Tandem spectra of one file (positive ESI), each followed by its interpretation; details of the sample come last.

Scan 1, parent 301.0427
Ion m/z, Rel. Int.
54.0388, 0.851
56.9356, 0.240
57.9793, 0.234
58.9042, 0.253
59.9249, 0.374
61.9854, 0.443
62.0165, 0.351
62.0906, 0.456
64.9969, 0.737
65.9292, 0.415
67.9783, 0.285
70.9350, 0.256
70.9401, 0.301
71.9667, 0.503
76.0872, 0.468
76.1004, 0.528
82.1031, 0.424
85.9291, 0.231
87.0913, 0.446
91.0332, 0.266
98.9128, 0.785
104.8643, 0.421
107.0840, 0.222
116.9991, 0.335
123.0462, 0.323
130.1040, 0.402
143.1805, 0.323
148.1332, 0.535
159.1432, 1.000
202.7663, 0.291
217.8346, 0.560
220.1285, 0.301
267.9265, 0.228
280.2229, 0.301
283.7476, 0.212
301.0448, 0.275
No confident match or formula. RT = 7.1 min Collision energy 15.

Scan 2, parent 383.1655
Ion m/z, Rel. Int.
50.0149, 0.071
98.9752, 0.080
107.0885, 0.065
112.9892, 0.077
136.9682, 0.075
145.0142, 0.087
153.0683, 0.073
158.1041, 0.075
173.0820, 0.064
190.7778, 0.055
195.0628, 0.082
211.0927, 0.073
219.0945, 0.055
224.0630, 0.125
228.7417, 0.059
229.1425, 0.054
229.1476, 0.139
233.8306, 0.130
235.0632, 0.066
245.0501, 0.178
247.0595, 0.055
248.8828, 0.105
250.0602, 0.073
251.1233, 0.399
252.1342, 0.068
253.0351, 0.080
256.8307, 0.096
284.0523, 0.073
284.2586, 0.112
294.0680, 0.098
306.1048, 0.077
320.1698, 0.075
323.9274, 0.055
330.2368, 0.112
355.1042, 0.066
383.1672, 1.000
Losses from the precursor: C5H8O4 to 251.1233. RT = 7.1 min Collision energy 15.

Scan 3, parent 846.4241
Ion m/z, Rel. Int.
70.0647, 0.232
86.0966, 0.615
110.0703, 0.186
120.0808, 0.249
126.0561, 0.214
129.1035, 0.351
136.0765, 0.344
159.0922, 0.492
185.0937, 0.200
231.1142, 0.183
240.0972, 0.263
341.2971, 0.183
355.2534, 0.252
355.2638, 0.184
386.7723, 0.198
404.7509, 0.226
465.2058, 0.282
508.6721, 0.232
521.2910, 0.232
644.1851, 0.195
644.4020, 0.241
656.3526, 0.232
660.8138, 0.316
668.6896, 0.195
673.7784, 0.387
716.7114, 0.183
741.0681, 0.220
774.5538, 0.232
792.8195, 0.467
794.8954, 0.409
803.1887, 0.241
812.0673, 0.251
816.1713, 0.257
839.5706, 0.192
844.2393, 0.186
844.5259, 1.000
Unassigned. The spectrum may be mixed. RT = 7.1 min Collision energy 15.

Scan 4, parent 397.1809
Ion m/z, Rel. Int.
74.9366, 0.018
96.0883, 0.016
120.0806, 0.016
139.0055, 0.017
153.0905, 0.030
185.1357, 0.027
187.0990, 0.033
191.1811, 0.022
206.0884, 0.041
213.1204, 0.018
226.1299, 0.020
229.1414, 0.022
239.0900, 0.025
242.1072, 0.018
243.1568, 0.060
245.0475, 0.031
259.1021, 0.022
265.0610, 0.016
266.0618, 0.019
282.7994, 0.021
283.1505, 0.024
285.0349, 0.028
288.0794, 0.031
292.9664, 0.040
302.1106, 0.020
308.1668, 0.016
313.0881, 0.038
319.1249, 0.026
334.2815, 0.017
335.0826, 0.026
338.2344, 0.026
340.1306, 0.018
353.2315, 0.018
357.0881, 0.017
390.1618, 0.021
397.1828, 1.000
Unassigned. RT = 7.2 min Collision energy 15.

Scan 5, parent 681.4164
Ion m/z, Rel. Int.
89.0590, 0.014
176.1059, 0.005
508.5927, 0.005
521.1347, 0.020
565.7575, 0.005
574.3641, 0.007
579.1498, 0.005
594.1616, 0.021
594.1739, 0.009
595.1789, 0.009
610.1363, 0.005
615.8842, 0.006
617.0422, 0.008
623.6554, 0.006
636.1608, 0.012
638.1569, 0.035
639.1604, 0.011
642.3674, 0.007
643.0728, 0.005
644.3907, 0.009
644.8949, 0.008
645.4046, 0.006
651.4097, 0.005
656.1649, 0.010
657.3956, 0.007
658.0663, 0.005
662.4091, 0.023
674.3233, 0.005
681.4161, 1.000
Not annotated. The spectrum may be mixed. RT = 8.1 min Collision energy 15.

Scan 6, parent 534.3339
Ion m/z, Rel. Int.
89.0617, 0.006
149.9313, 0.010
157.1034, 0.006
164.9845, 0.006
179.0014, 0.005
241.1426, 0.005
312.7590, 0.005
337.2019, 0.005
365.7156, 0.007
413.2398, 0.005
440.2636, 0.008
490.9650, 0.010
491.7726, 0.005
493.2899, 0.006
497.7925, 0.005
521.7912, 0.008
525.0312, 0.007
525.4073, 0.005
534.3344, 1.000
Likely multiply charged ion. This ion alone may not settle the call. The spectrum may be mixed. RT = 8.5 min Collision energy 15.

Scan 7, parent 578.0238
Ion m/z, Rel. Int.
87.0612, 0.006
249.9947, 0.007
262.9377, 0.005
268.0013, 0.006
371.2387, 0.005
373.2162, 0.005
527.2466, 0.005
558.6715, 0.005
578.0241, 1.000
Likely multiply charged ion. This ion alone may not settle the call. The spectrum may be mixed. RT = 8.9 min Collision energy 15.

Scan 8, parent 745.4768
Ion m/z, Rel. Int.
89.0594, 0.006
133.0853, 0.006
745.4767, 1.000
Likely multiply charged ion. This ion alone may not settle the call. The spectrum may be mixed. RT = 9.1 min Collision energy 15.

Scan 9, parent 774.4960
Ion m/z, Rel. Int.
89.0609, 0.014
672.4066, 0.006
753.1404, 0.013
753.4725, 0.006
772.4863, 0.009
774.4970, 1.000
Likely multiply charged ion. This ion alone may not settle the call. The spectrum may be mixed. RT = 9.2 min Collision energy 15.

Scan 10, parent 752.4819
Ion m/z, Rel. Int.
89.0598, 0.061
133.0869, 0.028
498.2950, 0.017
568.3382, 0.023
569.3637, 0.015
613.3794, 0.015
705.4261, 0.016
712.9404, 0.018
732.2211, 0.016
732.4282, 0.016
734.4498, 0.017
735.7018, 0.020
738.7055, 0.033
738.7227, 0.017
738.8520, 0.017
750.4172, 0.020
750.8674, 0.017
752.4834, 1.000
Unknown. The spectrum may be mixed. RT = 9.4 min Collision energy 15.

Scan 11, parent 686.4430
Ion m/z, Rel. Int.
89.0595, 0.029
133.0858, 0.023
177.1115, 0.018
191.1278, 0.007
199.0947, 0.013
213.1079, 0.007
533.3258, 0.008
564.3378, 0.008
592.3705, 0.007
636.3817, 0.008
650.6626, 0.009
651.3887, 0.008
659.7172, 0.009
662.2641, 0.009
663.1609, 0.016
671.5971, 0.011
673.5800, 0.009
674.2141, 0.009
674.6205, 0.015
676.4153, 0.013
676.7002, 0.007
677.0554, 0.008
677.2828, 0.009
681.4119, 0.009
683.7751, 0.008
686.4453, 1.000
Tentative composition C36H64NO11+. The call may need more than this one scan. The spectrum may be mixed. RT = 9.5 min Collision energy 15.

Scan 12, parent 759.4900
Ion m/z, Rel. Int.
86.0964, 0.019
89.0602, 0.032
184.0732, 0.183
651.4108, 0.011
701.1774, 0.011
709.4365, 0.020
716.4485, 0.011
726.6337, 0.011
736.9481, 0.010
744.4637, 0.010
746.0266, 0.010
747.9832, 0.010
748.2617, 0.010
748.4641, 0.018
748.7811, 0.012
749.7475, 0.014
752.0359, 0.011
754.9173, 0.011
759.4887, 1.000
A weak lead: PS 33:4, C39H68NO10P, [M+NH4]+. The spectrum may be mixed. RT = 9.5 min Collision energy 15.
Fragment ions: 86.0964 = C5H12N+; 184.0732 = C5H15NO4P+; 709.4365 = C38H64NO9P+•; 716.4485 = C37H67NO10P+ (loss of C2H5N); 759.4887 = C39H72N2O10P+ (precursor)

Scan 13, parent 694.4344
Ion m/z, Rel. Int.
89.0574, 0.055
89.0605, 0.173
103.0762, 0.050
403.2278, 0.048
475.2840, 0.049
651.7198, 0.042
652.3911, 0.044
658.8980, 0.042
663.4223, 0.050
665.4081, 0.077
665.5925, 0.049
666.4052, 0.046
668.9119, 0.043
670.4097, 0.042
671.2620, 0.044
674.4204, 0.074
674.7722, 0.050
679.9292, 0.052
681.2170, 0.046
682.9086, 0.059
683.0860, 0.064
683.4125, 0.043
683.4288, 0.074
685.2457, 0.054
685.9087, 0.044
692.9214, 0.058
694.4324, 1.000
Not annotated. The spectrum may be mixed. RT = 9.7 min Collision energy 15.

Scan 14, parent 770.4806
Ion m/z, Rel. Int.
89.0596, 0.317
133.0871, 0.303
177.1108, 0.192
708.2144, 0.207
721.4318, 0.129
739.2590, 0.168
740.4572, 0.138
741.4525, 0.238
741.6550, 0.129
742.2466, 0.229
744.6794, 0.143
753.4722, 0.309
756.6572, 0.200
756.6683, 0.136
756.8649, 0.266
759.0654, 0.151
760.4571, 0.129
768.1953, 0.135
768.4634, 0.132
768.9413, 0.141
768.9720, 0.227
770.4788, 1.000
Likely multiply charged ion. This ion alone may not settle the call. The spectrum may be mixed. RT = 9.7 min Collision energy 15.

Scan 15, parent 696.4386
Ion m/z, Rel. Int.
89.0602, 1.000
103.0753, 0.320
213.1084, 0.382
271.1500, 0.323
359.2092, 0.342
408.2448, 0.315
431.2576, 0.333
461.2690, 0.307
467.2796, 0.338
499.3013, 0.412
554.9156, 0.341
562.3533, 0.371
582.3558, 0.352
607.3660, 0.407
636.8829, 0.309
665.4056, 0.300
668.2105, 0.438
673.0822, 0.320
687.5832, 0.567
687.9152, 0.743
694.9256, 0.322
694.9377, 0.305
Likely multiply charged ion. This ion alone may not settle the call. The spectrum may be mixed. RT = 9.9 min Collision energy 15.

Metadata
Mass spectrometer: Waters SYNAPT G2-S
